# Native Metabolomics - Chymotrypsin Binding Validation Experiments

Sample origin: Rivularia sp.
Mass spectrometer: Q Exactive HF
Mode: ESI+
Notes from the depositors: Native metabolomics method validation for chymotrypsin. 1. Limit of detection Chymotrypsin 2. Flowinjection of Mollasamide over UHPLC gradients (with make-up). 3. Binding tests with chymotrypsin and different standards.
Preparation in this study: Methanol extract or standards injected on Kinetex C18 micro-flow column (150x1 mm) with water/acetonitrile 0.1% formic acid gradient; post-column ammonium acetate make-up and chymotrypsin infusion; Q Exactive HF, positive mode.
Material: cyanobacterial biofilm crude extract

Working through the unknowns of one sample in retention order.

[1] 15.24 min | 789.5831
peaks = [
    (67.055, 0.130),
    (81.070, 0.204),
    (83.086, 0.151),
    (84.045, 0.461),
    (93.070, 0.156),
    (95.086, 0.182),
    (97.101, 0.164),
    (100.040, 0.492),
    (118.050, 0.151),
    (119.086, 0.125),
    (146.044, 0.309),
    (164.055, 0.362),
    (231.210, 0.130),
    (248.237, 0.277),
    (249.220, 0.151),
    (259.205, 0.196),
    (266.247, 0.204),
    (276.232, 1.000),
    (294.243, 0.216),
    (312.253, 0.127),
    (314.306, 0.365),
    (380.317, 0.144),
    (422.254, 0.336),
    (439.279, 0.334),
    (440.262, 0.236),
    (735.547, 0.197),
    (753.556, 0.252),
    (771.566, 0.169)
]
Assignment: Fragments with one fitting formula: 119.086 C9H11+, 118.050 C4H8NO3+, 100.040 C4H6NO2+, 97.101 C7H13+, 95.086 C7H11+, 93.070 C7H9+, 84.045 C4H6NO+, 83.086 C6H11+, 81.070 C6H9+, 67.055 C5H7+.

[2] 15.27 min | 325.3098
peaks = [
    (55.055, 0.274, "C4H7+"),
    (57.071, 1.000, "C4H9+"),
    (67.055, 0.199, "C5H7+"),
    (69.070, 0.731, "C5H9+"),
    (71.086, 0.860, "C5H11+"),
    (81.070, 0.475, "C6H9+"),
    (83.086, 0.749, "C6H11+"),
    (85.102, 0.490, "C6H13+"),
    (93.070, 0.275, "C7H9+"),
    (95.086, 0.519, "C7H11+"),
    (97.065, 0.297, "C6H9O+"),
    (97.102, 0.636, "C7H13+"),
    (107.086, 0.354, "C8H11+"),
    (109.101, 0.336, "C8H13+"),
    (111.081, 0.242, "C7H11O+"),
    (111.117, 0.246, "C8H15+"),
    (121.101, 0.450, "C9H13+"),
    (123.117, 0.186, "C9H15+"),
    (125.096, 0.267, "C8H13O+"),
    (135.117, 0.523, "C10H15+"),
    (139.112, 0.285, "C9H15O+"),
    (149.132, 0.428, "C11H17+"),
    (153.127, 0.239, "C10H17O+"),
    (163.148, 0.289, "C12H19+"),
    (167.143, 0.149, "C11H19O+"),
    (177.163, 0.251, "C13H21+"),
    (247.242, 0.577, "C18H31+ (C3H10O2 lost)"),
    (265.252, 0.338, "C18H33O+ (C3H8O lost)")
]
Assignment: Likely the lipid FA 21:1 (C21H40O2, [M+H]+).

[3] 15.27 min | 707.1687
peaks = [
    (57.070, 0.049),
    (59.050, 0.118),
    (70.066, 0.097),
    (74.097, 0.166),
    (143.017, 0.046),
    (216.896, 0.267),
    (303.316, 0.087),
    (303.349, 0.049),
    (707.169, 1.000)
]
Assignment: Fragments with one fitting formula: 74.097 C4H12N+, 70.066 C4H8N+, 59.050 C3H7O+, 57.070 C4H9+.

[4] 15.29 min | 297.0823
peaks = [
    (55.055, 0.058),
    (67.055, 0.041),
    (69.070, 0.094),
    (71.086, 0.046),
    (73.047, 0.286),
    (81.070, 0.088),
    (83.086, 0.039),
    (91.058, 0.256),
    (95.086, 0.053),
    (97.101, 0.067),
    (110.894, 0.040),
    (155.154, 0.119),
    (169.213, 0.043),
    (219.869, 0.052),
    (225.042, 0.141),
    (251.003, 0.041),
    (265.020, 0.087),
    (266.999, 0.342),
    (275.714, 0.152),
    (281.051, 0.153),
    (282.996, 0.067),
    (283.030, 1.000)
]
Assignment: Fragments with one fitting formula: 95.086 C7H11+, 81.070 C6H9+, 69.070 C5H9+, 55.055 C4H7+.

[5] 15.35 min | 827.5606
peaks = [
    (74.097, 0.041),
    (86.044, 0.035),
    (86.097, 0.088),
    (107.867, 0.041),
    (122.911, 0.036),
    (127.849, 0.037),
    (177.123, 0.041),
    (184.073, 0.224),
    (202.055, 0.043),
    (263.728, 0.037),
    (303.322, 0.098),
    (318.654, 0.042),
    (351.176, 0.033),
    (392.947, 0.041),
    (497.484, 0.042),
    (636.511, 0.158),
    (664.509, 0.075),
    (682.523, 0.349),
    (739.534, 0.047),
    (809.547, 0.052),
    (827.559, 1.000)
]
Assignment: Fragments with one fitting formula: 86.097 C5H12N+, 74.097 C4H12N+.

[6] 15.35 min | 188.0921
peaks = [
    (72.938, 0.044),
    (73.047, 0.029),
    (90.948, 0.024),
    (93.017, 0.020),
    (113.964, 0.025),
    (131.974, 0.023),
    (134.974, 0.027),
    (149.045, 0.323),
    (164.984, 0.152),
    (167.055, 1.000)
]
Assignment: Likely siloxane background ion.

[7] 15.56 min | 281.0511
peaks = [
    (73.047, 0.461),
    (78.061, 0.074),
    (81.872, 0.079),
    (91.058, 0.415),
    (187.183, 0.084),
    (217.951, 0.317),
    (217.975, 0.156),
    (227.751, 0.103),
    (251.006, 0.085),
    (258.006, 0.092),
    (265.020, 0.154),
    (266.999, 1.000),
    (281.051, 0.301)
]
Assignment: Likely siloxane background ion.

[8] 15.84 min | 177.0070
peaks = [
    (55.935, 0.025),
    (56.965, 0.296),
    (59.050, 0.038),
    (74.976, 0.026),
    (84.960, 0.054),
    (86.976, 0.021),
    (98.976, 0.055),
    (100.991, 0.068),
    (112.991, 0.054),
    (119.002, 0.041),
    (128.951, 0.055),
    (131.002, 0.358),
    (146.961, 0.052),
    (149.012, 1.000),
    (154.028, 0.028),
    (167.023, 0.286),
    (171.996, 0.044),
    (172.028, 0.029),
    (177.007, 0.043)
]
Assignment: Probably not a sample metabolite as such: calcium adduct ion, CaC4H9O5+.

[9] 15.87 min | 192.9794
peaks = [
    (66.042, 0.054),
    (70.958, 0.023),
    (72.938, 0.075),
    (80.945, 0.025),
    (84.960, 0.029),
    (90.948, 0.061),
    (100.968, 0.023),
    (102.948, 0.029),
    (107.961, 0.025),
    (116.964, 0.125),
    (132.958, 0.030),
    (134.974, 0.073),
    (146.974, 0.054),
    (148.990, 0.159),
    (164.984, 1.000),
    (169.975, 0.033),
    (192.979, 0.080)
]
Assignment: Likely inorganic or metal-containing ion.

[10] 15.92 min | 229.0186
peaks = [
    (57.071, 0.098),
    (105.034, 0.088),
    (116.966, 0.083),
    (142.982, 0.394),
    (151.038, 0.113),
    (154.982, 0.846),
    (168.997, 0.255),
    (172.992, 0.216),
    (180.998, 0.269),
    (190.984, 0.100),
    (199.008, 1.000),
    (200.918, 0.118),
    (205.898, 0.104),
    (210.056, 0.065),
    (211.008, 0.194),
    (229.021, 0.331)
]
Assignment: Mass differences fit H2O to 211.008, CH2O to 199.008, C2H4O2 to 168.997.

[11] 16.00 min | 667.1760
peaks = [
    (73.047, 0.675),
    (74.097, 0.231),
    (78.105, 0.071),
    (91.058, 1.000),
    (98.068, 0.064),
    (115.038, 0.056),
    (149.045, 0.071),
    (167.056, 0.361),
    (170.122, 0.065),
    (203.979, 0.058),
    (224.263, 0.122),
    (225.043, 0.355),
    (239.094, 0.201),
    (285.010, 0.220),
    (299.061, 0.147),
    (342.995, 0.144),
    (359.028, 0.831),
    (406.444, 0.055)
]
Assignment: Likely siloxane background ion.

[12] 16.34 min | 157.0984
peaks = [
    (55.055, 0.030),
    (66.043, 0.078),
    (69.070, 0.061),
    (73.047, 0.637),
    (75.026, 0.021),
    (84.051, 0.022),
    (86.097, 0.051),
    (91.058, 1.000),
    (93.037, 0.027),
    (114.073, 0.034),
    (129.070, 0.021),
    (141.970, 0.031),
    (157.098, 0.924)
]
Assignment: Fragments with one fitting formula: 86.097 C5H12N+, 69.070 C5H9+.

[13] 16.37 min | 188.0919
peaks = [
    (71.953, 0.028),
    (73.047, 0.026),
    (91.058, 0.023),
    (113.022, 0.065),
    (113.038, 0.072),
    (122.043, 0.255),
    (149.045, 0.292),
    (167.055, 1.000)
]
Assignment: Likely siloxane background ion.

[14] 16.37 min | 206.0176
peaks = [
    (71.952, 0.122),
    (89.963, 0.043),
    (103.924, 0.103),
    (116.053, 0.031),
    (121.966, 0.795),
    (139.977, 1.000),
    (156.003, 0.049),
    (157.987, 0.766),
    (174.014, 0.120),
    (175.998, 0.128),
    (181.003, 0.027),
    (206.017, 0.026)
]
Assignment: Likely inorganic or metal-containing ion.

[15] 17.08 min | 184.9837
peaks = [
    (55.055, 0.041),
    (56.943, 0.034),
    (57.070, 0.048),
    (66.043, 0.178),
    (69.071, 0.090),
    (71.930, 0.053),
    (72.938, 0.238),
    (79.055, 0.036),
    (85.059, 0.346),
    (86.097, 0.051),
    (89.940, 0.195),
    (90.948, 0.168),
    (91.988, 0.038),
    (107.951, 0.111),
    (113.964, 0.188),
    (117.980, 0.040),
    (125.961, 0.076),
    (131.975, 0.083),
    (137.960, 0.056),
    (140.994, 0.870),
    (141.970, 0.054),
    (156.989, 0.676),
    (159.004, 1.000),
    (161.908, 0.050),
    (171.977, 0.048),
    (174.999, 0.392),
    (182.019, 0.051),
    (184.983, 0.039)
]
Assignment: Mass differences fit CO to 156.989, CO2 to 140.994.

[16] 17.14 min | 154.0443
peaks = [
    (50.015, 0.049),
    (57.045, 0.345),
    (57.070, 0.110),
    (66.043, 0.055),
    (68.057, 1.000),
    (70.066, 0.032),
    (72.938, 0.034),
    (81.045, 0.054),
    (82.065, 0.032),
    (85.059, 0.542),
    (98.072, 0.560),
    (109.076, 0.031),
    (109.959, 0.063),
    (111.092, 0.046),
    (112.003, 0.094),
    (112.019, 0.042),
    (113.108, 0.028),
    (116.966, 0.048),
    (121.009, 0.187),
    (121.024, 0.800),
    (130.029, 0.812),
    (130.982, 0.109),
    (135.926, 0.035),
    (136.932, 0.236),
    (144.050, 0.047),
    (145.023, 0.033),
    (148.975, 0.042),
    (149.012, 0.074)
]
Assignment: Fragments with one fitting formula: 81.045 C4H5N2+.

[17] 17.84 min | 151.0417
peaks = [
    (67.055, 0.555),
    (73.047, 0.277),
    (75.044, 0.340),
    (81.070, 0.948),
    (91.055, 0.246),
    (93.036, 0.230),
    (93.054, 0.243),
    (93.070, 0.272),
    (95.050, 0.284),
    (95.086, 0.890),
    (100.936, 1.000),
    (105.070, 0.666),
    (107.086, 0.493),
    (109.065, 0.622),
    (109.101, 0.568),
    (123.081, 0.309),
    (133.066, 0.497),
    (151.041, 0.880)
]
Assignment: Fragments with one fitting formula: 93.054 C3H9O3+, 75.044 C3H7O2+.
